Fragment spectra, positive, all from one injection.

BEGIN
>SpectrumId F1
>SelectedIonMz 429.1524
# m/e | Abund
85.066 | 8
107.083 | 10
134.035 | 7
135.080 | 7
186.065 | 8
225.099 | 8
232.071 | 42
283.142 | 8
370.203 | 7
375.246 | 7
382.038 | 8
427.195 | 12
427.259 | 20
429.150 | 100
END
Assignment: Ion formula probably C21H26NaO8+. Elutes at 3.0 min.

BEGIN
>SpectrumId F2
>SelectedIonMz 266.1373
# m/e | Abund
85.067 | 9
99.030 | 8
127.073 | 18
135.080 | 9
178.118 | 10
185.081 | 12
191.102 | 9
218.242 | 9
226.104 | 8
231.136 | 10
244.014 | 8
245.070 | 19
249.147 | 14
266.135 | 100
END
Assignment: Ion formula probably C12H21NNaO4+. Another ion of the same compound would help confirm this. Elutes at 3.3 min.

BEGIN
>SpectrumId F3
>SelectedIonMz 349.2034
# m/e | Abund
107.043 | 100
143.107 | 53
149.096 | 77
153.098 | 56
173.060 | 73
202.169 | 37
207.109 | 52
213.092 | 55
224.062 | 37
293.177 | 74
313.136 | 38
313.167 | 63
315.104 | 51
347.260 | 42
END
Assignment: Small ions: 149.096 C10H13O+. Elutes at 3.4 min.
